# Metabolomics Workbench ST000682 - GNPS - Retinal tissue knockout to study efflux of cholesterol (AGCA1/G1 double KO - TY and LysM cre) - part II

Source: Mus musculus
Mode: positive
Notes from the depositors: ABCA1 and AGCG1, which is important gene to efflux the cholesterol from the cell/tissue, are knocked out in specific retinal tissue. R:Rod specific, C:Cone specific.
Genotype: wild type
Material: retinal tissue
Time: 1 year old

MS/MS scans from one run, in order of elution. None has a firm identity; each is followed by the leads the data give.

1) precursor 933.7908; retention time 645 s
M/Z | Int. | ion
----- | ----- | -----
551.5065 | 1 | C35H67O4+
577.5212 | 11 | C37H69O4+
579.5372 | 11 | C37H71O4+
605.5527 | 10 | C39H73O4+
649.5179 | 1 | C41H70NaO4+
878.8201 | 11 | 
930.8132 | 1 | 
933.7901 | 100 | C59H106NaO6+ (precursor)
ID: Best ion formula, uncertain: C59H106NaO6+. Class: Glycerolipids. This ion alone may not settle the call. (p = 0.90)

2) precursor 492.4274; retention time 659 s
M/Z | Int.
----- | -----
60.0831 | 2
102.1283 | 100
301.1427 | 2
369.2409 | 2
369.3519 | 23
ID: Fragments with one fitting formula: 102.1283 C6H16N+. Ranked ion formulas (unconfirmed): C27H58NO6+ 0.43.

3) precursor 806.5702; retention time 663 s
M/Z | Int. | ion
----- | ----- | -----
184.0723 | 19 | C9H12O4+•
369.3520 | 100 | C27H45+
625.5120 | 3 | 
651.5369 | 15 | C43H71O4+
656.6356 | 18 | 
749.5103 | 5 | C43H74O8P+ loss of C3H7N
766.4421 | 3 | 
766.5474 | 37 | C44H79O8P+•
789.8252 | 3 | 
806.5712 | 62 | C46H81NO8P+ (precursor)
ID: Best ion formula, uncertain: C46H81NO8P+. Class: Glycerophospholipids. (p = 0.78)

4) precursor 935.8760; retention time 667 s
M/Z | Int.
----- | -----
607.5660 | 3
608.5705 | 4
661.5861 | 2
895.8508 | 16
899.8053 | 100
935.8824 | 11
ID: Best ion formula, uncertain: C58H115N2O6+. This ion alone may not settle the call. Some main peaks are unassigned, so the spectrum may be mixed.

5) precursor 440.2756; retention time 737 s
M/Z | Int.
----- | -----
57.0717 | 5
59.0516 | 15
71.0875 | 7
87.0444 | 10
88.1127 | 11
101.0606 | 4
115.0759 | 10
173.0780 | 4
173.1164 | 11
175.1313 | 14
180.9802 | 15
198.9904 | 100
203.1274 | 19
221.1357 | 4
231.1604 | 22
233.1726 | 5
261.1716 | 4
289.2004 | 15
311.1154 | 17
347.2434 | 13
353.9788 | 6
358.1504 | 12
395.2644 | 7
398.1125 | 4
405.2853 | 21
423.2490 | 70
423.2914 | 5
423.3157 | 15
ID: Losses from the precursor: NH3 to 423.2490. Fragments with one fitting formula: 115.0759 C6H11O2+, 88.1127 C5H14N+, 87.0444 C4H7O2+.

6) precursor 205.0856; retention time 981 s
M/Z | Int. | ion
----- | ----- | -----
121.0283 | 11 | C7H5O2+ loss of C5H8O
149.0234 | 100 | C8H5O3+ loss of C4H8
ID: Likely Monobutyl phthalate, CCCCOC(=O)c1ccccc1C(=O)O or a close isomer (C12H14O4, [M+H-H2O]+). Class: Benzene and substituted derivatives. (p = 0.86).
Structure candidates for C12H14O4 [M+H-H2O]+, most likely first: 0.41 Monobutyl phthalate, CCCCOC(=O)c1ccccc1C(=O)O; 0.59 not listed

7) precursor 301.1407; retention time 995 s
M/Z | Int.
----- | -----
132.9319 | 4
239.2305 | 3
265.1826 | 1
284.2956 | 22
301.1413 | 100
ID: Best ion formula, uncertain: C16H22NaO4+.

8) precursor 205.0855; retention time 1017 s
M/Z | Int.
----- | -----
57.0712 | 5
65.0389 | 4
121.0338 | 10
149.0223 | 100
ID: Best ion formula, uncertain: C12H13O3+. This scan alone may not settle the call.
